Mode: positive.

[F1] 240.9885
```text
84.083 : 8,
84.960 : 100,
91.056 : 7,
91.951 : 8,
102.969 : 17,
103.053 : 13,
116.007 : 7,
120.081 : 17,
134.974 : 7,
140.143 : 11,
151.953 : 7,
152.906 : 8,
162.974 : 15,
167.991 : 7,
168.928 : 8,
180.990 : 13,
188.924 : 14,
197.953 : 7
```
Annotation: Likely inorganic or metal-containing ion. This scan alone may not settle the call. (p = 0.78). Retention 81 s.

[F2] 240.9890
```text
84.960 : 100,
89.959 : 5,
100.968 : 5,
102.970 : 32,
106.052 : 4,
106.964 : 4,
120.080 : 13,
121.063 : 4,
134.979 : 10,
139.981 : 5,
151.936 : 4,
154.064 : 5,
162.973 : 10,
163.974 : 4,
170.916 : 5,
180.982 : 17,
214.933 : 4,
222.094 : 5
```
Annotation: Likely inorganic or metal-containing ion. (p = 0.80). Retention 82 s.

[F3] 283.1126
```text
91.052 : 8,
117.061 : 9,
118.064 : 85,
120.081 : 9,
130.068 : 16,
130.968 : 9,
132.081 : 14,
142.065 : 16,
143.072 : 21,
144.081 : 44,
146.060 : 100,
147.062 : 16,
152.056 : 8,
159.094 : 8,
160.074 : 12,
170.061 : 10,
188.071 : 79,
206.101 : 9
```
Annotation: By mass alone: 144.081 C10H10N+. Retention 83 s.

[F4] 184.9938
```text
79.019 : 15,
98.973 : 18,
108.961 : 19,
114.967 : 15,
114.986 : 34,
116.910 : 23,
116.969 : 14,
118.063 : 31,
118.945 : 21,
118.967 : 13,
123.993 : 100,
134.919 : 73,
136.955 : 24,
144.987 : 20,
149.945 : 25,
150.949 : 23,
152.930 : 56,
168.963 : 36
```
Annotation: Likely inorganic or metal-containing ion. This scan alone may not settle the call. (p = 0.76). Retention 83 s.

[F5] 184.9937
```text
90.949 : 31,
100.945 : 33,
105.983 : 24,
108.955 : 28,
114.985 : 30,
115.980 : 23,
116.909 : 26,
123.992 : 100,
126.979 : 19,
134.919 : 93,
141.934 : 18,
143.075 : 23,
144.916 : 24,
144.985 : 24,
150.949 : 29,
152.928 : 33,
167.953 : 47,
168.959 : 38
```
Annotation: Likely inorganic or metal-containing ion. This scan alone may not settle the call. (p = 0.77). Retention 84 s.

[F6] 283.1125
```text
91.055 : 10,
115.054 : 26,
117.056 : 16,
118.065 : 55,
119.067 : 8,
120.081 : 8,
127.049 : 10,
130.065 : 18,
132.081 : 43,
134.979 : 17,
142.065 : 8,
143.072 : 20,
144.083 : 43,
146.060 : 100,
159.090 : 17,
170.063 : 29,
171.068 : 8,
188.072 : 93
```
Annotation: Formula candidates: C13H19N2O3S+ (score 0.13, explains 97%). Retention 86 s.

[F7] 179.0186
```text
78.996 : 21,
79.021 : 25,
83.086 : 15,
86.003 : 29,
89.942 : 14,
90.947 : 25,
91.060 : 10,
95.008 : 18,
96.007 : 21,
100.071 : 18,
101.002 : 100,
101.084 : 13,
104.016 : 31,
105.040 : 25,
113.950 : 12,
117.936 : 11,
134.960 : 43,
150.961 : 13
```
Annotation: Unknown. Retention 87 s.

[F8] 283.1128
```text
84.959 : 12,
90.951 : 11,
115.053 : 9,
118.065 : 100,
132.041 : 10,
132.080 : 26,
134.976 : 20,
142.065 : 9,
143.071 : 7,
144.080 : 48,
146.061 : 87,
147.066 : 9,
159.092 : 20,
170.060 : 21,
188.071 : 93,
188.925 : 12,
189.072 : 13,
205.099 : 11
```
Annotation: Formula candidates: C13H19N2O3S+ (score 0.10, explains 83%). Retention 87 s.

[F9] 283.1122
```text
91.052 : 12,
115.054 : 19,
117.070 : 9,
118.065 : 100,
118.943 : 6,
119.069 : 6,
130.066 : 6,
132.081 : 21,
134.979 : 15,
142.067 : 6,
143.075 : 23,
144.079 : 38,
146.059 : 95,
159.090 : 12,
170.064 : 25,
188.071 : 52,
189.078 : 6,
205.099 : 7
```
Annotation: Formula candidates: C13H19N2O3S+ (score 0.24, explains 92%). Retention 88 s.

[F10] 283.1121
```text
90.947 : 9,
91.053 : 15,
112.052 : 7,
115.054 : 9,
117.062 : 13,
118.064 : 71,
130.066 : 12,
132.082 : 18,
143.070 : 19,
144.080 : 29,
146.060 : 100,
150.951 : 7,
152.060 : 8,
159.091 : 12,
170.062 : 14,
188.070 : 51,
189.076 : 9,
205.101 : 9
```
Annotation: Formula candidates: C13H19N2O3S+ (score 0.21, explains 83%). Retention 89 s.

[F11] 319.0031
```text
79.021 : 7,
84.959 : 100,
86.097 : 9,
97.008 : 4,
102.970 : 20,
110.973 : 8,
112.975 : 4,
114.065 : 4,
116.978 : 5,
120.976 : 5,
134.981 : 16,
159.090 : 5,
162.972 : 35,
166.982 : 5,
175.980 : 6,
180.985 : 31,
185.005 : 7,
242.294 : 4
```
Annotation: Likely inorganic or metal-containing ion. This scan alone may not settle the call. (p = 0.74). Retention 90 s.

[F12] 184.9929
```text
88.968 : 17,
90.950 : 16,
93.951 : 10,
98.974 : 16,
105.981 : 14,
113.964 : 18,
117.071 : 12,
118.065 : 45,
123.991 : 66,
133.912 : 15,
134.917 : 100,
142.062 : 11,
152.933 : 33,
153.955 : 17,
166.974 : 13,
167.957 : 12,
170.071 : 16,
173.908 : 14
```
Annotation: Likely inorganic or metal-containing ion. This scan alone may not settle the call. (p = 0.75). Retention 91 s.

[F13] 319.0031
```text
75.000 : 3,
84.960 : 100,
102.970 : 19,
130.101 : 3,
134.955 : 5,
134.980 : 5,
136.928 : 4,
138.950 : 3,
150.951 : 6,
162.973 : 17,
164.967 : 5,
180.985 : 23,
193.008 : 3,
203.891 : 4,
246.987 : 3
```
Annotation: Likely inorganic or metal-containing ion. This scan alone may not settle the call. (p = 0.73). Retention 92 s.

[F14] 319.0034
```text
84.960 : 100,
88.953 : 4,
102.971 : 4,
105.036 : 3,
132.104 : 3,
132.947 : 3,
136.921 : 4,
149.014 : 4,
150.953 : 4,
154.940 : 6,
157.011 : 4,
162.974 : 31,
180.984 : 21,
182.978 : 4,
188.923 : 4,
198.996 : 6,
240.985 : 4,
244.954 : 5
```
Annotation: Likely inorganic or metal-containing ion. This scan alone may not settle the call. (p = 0.54). Retention 93 s.

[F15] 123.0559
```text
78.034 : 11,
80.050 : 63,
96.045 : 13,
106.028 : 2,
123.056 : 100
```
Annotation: [M+H]+ of C6H6N2O, probably Nicotinamide, NC(=O)c1cccnc1. Class: Pyridines and derivatives. (p = 0.90). Retention 93 s.
Chance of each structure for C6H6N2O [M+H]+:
- Nicotinamide, NC(=O)c1cccnc1, p=0.90
- none of these, p=0.10
Assigned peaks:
- 78.034 C5H4N+
- 80.050 C5H6N+
- 96.045 C5H6NO+
- 123.056 C6H7N2O+ (precursor)

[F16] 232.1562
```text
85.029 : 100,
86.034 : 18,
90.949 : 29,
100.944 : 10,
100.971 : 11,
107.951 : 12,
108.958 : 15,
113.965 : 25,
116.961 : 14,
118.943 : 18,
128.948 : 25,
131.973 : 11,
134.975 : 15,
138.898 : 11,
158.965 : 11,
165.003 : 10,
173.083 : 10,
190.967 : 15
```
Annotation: Best ion formula, uncertain: C11H22NO4+. This scan alone may not settle the call. Some main peaks are unassigned, so the spectrum may be mixed. Retention 95 s.

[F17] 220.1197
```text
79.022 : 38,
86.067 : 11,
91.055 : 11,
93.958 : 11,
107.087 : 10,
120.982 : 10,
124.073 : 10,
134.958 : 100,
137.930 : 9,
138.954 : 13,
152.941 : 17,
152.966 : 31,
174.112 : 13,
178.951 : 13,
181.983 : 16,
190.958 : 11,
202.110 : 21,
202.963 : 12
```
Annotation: Best ion formula, uncertain: C9H18NO5+. This scan alone may not settle the call. Some main peaks are unassigned, so the spectrum may be mixed. Retention 95 s.

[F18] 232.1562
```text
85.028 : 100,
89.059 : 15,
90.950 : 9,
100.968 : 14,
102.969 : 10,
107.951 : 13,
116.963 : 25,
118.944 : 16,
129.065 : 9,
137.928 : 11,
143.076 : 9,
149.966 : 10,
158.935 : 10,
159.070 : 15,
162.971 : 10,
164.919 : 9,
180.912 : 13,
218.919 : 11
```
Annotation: The ion is C11H22NO4+. This scan alone may not settle the call. Some main peaks are unassigned, so the spectrum may be mixed. Retention 96 s.

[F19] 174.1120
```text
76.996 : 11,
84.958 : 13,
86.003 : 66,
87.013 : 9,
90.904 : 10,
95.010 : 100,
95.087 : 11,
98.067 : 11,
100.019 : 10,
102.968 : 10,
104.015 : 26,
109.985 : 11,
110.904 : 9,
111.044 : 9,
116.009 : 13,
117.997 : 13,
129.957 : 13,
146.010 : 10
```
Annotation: By mass alone: 95.087 C7H11+. Retention 97 s.

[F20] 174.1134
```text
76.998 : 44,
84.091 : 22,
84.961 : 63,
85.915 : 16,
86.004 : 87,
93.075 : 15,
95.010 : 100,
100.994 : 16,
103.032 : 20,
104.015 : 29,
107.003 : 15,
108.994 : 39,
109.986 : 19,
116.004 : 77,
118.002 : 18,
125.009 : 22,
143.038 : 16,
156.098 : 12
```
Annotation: Best ion formula, uncertain: C8H16NO3+. This scan alone may not settle the call. Some main peaks are unassigned, so the spectrum may be mixed. Retention 104 s.

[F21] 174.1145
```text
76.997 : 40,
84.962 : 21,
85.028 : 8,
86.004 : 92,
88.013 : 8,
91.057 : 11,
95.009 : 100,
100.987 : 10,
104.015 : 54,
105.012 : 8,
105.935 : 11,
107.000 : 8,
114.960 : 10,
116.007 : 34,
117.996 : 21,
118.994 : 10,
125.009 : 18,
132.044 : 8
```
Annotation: Best ion formula, uncertain: C8H16NO3+. This scan alone may not settle the call. Some main peaks are unassigned, so the spectrum may be mixed. Retention 105 s.

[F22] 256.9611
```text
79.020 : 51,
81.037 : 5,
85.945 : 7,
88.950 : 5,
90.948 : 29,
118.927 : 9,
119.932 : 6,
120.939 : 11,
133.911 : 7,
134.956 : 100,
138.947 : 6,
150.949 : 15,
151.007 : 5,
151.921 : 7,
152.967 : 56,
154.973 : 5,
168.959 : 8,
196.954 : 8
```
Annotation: Likely inorganic or metal-containing ion. (p = 0.80). Retention 106 s.

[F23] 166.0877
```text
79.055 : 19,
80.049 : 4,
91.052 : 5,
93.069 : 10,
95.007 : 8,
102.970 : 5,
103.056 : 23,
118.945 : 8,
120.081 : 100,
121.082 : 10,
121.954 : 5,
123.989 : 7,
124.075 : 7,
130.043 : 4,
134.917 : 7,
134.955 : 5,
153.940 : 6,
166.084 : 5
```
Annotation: [M+H]+ of C9H11NO2, probably Phenylalanine, NC(Cc1ccccc1)C(=O)O. (p = 0.74). Retention 107 s.
Chance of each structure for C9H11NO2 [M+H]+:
- Phenylalanine, NC(Cc1ccccc1)C(=O)O, p=0.74
- none of these, p=0.26
Assigned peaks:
- 79.055 C6H7+ (piece *c1ccccc1)
- 80.049 C5H6N+
- 93.069 C7H9+ (piece *Cc1ccccc1)
- 103.056 C8H7+
- 120.081 C8H10N+ phenylalanine immonium
- 124.075 C7H10NO+
- 166.084 C9H12NO2+ (precursor)

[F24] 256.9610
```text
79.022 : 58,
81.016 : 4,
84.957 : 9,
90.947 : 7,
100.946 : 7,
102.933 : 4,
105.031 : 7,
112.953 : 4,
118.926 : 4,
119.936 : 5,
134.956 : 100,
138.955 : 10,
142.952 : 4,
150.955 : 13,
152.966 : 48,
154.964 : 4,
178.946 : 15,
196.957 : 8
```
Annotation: Likely inorganic or metal-containing ion. (p = 0.80). Retention 108 s.

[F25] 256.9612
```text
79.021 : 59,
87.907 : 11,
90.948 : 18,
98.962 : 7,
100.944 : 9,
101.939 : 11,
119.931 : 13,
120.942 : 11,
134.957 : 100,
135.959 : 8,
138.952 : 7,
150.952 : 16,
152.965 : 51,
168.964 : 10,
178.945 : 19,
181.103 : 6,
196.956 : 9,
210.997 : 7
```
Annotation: Likely inorganic or metal-containing ion. (p = 0.80). Retention 109 s.

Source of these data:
Organism: Mus musculus
MS platform: maXis
Study design: Mice were infected with Leishmania major in the footpad, and infected and uninfected footpad tissue was collected to profile host metabolite changes in cutaneous leishmaniasis. Tissue was extracted with aqueous and organic solvents and analysed by untargeted LC-MS/MS.
Sample: material: footpad tissue
Dataset: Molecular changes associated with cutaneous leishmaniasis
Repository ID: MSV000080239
